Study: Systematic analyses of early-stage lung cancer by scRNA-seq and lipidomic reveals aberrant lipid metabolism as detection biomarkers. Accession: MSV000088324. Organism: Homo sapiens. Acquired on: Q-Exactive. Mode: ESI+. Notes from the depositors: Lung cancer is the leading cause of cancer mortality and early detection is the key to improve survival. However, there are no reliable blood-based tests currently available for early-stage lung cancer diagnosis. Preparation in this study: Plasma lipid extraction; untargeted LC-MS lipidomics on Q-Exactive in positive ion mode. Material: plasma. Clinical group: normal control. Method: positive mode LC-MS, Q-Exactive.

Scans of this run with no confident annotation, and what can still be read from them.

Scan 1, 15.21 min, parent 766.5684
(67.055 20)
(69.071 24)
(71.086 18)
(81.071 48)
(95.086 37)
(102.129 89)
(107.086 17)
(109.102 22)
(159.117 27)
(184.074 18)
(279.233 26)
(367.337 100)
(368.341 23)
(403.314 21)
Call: By mass alone: 159.117 C12H15+, 109.102 C8H13+, 107.086 C8H11+, 102.129 C6H16N+, 95.086 C7H11+, 81.071 C6H9+, 71.086 C5H11+, 69.071 C5H9+, 67.055 C5H7+. No confident formula. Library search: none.

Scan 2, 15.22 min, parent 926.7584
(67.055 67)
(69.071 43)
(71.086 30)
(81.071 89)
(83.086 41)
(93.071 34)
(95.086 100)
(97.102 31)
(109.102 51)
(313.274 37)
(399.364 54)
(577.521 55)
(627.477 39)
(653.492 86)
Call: By mass alone: 109.102 C8H13+, 97.102 C7H13+, 95.086 C7H11+, 93.071 C7H9+, 83.086 C6H11+, 81.071 C6H9+, 71.086 C5H11+, 69.071 C5H9+, 67.055 C5H7+. No confident formula. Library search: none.

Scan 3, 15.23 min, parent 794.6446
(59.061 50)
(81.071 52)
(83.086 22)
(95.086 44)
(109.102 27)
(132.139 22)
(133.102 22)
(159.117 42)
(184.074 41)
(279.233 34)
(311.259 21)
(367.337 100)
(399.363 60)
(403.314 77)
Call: By mass alone: 133.102 C10H13+, 132.139 C7H18NO+, 109.102 C8H13+, 95.086 C7H11+, 83.086 C6H11+, 81.071 C6H9+, 59.061 C2H7N2+. No confident formula. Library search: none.

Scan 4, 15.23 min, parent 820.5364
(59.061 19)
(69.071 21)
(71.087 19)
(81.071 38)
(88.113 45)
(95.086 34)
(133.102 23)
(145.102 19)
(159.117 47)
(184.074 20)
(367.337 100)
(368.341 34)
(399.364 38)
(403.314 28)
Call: By mass alone: 133.102 C10H13+, 95.086 C7H11+, 88.113 C5H14N+, 81.071 C6H9+, 71.087 C5H11+, 69.071 C5H9+, 59.061 C2H7N2+. No confident formula. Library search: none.

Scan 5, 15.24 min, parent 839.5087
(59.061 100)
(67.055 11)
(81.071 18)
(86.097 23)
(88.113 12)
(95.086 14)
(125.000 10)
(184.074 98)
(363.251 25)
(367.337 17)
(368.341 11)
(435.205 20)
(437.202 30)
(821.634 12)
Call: By mass alone: 95.086 C7H11+, 88.113 C5H14N+, 86.097 C5H12N+, 81.071 C6H9+, 67.055 C5H7+, 59.061 C2H7N2+. No confident formula. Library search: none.

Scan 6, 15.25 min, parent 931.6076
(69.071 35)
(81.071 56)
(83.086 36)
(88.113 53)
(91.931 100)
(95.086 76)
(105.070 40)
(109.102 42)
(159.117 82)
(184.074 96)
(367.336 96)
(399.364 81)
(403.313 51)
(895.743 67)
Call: By mass alone: 159.117 C12H15+, 109.102 C8H13+, 105.070 C8H9+, 95.086 C7H11+, 88.113 C5H14N+, 83.086 C6H11+, 81.071 C6H9+, 69.071 C5H9+. No confident formula. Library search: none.

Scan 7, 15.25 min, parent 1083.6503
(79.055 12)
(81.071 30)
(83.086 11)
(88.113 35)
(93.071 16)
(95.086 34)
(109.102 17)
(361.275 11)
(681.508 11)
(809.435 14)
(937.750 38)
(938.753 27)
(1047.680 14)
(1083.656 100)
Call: Neutral losses: HCl to 1047.680. By mass alone: 109.102 C8H13+, 95.086 C7H11+, 93.071 C7H9+, 88.113 C5H14N+, 83.086 C6H11+, 81.071 C6H9+, 79.055 C6H7+. No confident formula. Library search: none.

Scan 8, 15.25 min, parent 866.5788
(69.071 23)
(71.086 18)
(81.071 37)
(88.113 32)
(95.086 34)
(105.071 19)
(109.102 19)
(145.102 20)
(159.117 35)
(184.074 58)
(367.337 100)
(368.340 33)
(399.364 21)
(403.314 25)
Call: By mass alone: 145.102 C11H13+, 109.102 C8H13+, 105.071 C8H9+, 95.086 C7H11+, 88.113 C5H14N+, 81.071 C6H9+, 71.086 C5H11+, 69.071 C5H9+. No confident formula. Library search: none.

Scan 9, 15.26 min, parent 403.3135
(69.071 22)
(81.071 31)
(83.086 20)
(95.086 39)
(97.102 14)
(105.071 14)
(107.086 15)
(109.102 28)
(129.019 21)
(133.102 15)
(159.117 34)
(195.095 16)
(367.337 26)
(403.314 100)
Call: Neutral losses: HCl to 367.337. By mass alone: 159.117 C12H15+, 133.102 C10H13+, 109.102 C8H13+, 107.086 C8H11+, 105.071 C8H9+, 97.102 C7H13+, 95.086 C7H11+, 83.086 C6H11+, 81.071 C6H9+, 69.071 C5H9+. No confident formula. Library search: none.

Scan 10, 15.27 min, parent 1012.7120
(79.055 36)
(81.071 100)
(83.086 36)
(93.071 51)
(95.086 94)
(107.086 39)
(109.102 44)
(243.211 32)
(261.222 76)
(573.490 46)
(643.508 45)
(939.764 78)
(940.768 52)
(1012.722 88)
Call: By mass alone: 109.102 C8H13+, 107.086 C8H11+, 95.086 C7H11+, 93.071 C7H9+, 83.086 C6H11+, 81.071 C6H9+, 79.055 C6H7+. No confident formula. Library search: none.

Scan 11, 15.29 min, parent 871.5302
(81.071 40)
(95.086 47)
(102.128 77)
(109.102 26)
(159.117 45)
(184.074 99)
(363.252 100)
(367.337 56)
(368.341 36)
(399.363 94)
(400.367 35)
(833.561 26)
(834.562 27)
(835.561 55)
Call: Neutral losses: HCl to 835.561. By mass alone: 109.102 C8H13+, 102.128 C6H16N+, 95.086 C7H11+, 81.071 C6H9+. No confident formula. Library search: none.

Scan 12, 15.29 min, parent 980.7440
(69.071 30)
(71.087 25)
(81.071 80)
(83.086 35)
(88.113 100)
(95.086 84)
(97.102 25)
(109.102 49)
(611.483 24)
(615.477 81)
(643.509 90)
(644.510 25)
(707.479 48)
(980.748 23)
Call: By mass alone: 109.102 C8H13+, 97.102 C7H13+, 95.086 C7H11+, 88.113 C5H14N+, 83.086 C6H11+, 81.071 C6H9+, 71.087 C5H11+, 69.071 C5H9+. No confident formula. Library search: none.

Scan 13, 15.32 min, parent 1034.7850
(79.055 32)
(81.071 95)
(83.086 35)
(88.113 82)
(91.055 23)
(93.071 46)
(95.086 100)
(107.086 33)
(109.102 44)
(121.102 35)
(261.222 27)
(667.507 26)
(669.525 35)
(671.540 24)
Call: Tentative composition C67H104NO7+. This ion alone may not settle the call. Confidence 0.55.
Fragment ions: m/z 79.055 C6H7+; m/z 81.071 C6H9+; m/z 83.086 C6H11+; m/z 88.113 C5H14N+; m/z 91.055 C7H7+; m/z 93.071 C7H9+; m/z 95.086 C7H11+; m/z 107.086 C8H11+; m/z 109.102 C8H13+; m/z 121.102 C9H13+; m/z 261.222 C18H29O+; m/z 669.525 C46H69O3+; m/z 671.540 C46H71O3+

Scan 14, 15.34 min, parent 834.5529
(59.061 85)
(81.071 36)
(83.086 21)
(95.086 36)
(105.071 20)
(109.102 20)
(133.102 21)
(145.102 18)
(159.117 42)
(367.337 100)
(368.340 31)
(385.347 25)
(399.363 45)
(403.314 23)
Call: By mass alone: 133.102 C10H13+, 109.102 C8H13+, 105.071 C8H9+, 95.086 C7H11+, 83.086 C6H11+, 81.071 C6H9+, 59.061 C2H7N2+. No confident formula. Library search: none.

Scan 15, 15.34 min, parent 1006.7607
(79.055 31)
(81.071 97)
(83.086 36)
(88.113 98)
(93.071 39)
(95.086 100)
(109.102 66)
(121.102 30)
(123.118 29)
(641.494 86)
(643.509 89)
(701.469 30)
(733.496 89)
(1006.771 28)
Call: By mass alone: 123.118 C9H15+, 121.102 C9H13+, 109.102 C8H13+, 95.086 C7H11+, 93.071 C7H9+, 88.113 C5H14N+, 83.086 C6H11+, 81.071 C6H9+, 79.055 C6H7+. No confident formula. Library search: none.

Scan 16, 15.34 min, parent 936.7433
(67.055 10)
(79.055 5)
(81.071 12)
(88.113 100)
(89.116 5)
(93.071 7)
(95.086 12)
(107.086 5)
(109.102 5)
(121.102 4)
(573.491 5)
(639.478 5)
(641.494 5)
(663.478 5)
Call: By mass alone: 109.102 C8H13+, 95.086 C7H11+, 93.071 C7H9+, 88.113 C5H14N+, 81.071 C6H9+, 79.055 C6H7+, 67.055 C5H7+. No confident formula. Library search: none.

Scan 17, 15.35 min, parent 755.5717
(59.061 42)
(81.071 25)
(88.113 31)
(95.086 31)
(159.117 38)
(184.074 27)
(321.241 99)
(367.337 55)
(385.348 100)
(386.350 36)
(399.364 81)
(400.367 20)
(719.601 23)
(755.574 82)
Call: Neutral losses: HCl to 719.601. By mass alone: 95.086 C7H11+, 88.113 C5H14N+, 81.071 C6H9+, 59.061 C2H7N2+. No confident formula. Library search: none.

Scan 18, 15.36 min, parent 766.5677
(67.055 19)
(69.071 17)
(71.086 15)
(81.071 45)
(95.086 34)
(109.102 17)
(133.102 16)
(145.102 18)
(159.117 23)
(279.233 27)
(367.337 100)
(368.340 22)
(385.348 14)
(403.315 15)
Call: By mass alone: 145.102 C11H13+, 133.102 C10H13+, 109.102 C8H13+, 95.086 C7H11+, 81.071 C6H9+, 71.086 C5H11+, 69.071 C5H9+, 67.055 C5H7+. No confident formula. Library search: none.

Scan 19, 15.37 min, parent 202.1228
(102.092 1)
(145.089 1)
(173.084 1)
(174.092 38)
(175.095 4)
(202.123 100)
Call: [M+H]+ of C13H15NO; best candidate, uncertain: 6-ethoxy-2,4-dimethylquinoline, CCOc1ccc2nc(C)cc(C)c2c1. Class: Quinolines and derivatives. Confidence 0.67.
Fragment ions: m/z 174.092 C11H12NO+; m/z 202.123 precursor
Structure candidates for C13H15NO [M+H]+, most likely first: 6-ethoxy-2,4-dimethylquinoline, CCOc1ccc2nc(C)cc(C)c2c1 (0.67); other (0.33)

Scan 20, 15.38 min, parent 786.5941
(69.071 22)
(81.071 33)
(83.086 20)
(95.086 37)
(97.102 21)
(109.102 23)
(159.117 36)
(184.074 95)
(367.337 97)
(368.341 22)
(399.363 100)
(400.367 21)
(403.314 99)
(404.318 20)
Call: By mass alone: 109.102 C8H13+, 97.102 C7H13+, 95.086 C7H11+, 83.086 C6H11+, 81.071 C6H9+, 69.071 C5H9+. No confident formula. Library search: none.

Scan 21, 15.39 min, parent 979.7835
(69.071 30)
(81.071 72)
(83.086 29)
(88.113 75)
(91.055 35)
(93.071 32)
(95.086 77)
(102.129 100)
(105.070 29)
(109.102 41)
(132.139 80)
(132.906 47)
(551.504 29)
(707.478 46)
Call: By mass alone: 132.139 C7H18NO+, 109.102 C8H13+, 105.070 C8H9+, 102.129 C6H16N+, 95.086 C7H11+, 93.071 C7H9+, 91.055 C7H7+, 88.113 C5H14N+, 83.086 C6H11+, 81.071 C6H9+, 69.071 C5H9+. Commonly read as 91.055 (benzyl or tropylium), though other structures fit. No confident formula. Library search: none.

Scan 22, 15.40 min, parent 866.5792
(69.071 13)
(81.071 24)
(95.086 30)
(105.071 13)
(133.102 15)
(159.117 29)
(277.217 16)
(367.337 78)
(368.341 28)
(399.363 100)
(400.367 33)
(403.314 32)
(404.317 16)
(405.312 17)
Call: By mass alone: 159.117 C12H15+, 133.102 C10H13+, 105.071 C8H9+, 95.086 C7H11+, 81.071 C6H9+, 69.071 C5H9+. No confident formula. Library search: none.

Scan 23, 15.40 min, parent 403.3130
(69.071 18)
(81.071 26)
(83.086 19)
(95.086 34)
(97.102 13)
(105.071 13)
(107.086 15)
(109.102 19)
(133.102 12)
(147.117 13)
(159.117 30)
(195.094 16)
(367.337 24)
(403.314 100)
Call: Neutral losses: HCl to 367.337. By mass alone: 147.117 C11H15+, 133.102 C10H13+, 109.102 C8H13+, 107.086 C8H11+, 105.071 C8H9+, 97.102 C7H13+, 95.086 C7H11+, 83.086 C6H11+, 81.071 C6H9+, 69.071 C5H9+. Ranked ion formulas (unconfirmed): C28H39N2+ (score 0.12, explains 94%). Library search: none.

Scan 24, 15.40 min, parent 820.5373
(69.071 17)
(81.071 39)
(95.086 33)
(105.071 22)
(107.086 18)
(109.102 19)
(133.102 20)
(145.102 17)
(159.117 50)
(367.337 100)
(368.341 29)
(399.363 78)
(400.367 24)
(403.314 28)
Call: By mass alone: 145.102 C11H13+, 133.102 C10H13+, 109.102 C8H13+, 107.086 C8H11+, 105.071 C8H9+, 95.086 C7H11+, 81.071 C6H9+, 69.071 C5H9+. No confident formula. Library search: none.

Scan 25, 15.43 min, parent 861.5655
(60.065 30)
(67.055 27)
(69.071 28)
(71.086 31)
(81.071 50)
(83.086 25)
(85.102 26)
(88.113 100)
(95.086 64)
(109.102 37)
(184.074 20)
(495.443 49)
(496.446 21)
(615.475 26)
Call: By mass alone: 109.102 C8H13+, 95.086 C7H11+, 88.113 C5H14N+, 85.102 C6H13+, 83.086 C6H11+, 81.071 C6H9+, 71.086 C5H11+, 69.071 C5H9+, 67.055 C5H7+. No confident formula. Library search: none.

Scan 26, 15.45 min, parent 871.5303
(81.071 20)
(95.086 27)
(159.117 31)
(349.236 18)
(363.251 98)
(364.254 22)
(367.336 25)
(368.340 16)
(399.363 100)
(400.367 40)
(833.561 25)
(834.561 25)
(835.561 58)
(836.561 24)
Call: Neutral losses: HCl to 835.561. By mass alone: 95.086 C7H11+, 81.071 C6H9+. No confident formula. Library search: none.

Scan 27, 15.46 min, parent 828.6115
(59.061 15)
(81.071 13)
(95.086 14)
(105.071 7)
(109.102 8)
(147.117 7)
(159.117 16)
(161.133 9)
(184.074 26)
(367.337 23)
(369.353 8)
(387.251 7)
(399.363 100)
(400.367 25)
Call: By mass alone: 109.102 C8H13+, 105.071 C8H9+, 95.086 C7H11+, 81.071 C6H9+, 59.061 C2H7N2+. No confident formula. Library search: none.

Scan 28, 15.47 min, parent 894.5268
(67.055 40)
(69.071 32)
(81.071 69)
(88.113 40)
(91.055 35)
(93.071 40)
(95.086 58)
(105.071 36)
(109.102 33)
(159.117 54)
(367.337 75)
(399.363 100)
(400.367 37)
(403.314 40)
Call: By mass alone: 159.117 C12H15+, 109.102 C8H13+, 105.071 C8H9+, 95.086 C7H11+, 93.071 C7H9+, 91.055 C7H7+, 88.113 C5H14N+, 81.071 C6H9+, 69.071 C5H9+, 67.055 C5H7+. Commonly read as 91.055 (benzyl or tropylium), though other structures fit. No confident formula. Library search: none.

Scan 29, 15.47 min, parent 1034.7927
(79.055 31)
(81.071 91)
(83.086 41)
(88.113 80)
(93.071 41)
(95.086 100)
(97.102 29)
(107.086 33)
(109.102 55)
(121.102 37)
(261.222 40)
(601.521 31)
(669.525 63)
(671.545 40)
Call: By mass alone: 121.102 C9H13+, 109.102 C8H13+, 107.086 C8H11+, 97.102 C7H13+, 95.086 C7H11+, 93.071 C7H9+, 88.113 C5H14N+, 83.086 C6H11+, 81.071 C6H9+, 79.055 C6H7+. No confident formula. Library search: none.
